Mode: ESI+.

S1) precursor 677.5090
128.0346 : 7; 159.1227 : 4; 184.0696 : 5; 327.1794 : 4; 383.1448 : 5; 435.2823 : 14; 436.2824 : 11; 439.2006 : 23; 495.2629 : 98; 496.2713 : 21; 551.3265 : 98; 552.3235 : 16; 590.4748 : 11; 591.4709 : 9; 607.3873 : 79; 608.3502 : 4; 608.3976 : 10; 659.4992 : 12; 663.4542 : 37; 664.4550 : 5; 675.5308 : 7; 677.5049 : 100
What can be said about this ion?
Composition C37H70N2NaO7+; not identified further. This ion alone may not settle the call. Much of the strong signal is not assigned to this ion. Observed at 915 s.

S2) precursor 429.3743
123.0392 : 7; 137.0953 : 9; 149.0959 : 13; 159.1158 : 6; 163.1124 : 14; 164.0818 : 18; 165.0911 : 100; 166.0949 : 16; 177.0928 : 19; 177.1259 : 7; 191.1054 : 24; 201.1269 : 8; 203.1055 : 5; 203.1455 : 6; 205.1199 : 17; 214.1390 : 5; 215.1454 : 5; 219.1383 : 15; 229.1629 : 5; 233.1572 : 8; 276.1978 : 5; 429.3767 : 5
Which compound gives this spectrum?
Composition C29H49O2+; not identified further. A better scan would help confirm this. (p = 0.95). Observed at 975 s.
Chance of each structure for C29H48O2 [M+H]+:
0.23 Cc1c(C)c2c(c(C)c1O)CCC(C)(C=CCC(C)CCCC(C)CCCC(C)C)O2
0.77 other
Peaks:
137.0953 = C9H13O+
149.0959 = C10H13O+
159.1158 = C12H15+
163.1124 = C11H15O+
165.0911 = C10H13O2+
191.1054 = C12H15O2+
201.1269 = C14H17O+
203.1055 = C13H15O2+
219.1383 = C14H19O2+
429.3767 = C29H49O2+ precursor

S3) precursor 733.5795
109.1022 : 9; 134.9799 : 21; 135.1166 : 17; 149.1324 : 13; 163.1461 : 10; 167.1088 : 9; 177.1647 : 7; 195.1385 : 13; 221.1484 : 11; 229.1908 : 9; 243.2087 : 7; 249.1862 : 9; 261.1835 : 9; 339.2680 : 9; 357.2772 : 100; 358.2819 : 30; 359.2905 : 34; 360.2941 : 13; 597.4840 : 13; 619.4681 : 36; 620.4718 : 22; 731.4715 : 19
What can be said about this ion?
C48H77O5+; most likely C48H76O5 as [M+H]+. No structure assigned. (p = 0.74). Observed at 948 s.
Chance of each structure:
0.29 CCC=CCC=CCC=CCC=CCC=CCCCCCCCC(=O)OC1CCC2(C)C(CCC3C2CC(O)C2(C)C(C(C)CCC(=O)O)CCC32)C1 as [M+H]+
0.07 CC(CCC(=O)O)C1CCC2C3CCC4CC(OC(=O)CCC(C)C5CCC6C7CCC8CC(O)CCC8(C)C7CC(O)C56C)CCC4(C)C3CCC12C as [M+H-H2O]+
0.04 CC(CCC(=O)OC1CCC2(C)C(C1)CC(O)C1C2CCC2(C)C(C(C)CCC(=O)O)CCC12)C1CCC2C3C(O)CC4CCCCC4(C)C3CCC12C as [M+H-H2O]+
0.04 CC(CCC(=O)OC1CCC2(C)C(CCC3C2CC(O)C2(C)C(C(C)CCC(=O)O)CCC32)C1)C1CCC2C3CCC4CC(O)CCC4(C)C3CCC12C as [M+H-H2O]+
0.56 other
Peaks:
135.1166 = C10H15+
149.1324 = C11H17+
195.1385 = C12H19O2+
261.1835 = C17H25O2+
339.2680 = C24H35O+
357.2772 = C24H37O2+
597.4840 = C39H65O4+ loss of C9H12O
619.4681 = C41H63O4+ loss of C7H14O

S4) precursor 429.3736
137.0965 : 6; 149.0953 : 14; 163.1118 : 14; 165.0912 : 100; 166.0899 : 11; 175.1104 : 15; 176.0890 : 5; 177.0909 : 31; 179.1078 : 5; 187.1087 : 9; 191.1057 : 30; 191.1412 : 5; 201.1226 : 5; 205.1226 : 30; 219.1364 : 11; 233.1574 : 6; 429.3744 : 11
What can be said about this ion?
C29H49O2+; most likely C29H48O2 as [M+H]+. No structure assigned. (p = 0.72). Observed at 915 s.
Chance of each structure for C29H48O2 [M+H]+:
0.30 C=C(C)CCCC(C)CCCC(C)CCCC1(C)CCc2c(C)c(O)c(C)c(C)c2O1
0.03 C=C(C)C(CCC(C)CCCC(C)C)CCC1(C)CCc2c(C)c(O)c(C)c(C)c2O1
0.67 other
Peaks:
137.0965 = C9H13O+
149.0953 = C10H13O+
163.1118 = C11H15O+
165.0912 = C10H13O2+
175.1104 = C12H15O+
177.0909 = C11H13O2+
191.1057 = C12H15O2+
205.1226 = C13H17O2+
219.1364 = C14H19O2+
429.3744 = C29H49O2+ precursor

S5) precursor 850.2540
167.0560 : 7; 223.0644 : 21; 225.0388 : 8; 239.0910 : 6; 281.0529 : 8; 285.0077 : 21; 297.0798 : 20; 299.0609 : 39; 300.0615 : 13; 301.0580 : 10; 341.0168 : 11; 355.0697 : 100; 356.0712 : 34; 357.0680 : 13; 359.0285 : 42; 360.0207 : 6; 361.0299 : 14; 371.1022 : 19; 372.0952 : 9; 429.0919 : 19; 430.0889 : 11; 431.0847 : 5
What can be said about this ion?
Reads as siloxane background ion. (p = 0.95). Observed at 990 s.

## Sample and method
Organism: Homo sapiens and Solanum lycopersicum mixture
Instrument: maXis
Sample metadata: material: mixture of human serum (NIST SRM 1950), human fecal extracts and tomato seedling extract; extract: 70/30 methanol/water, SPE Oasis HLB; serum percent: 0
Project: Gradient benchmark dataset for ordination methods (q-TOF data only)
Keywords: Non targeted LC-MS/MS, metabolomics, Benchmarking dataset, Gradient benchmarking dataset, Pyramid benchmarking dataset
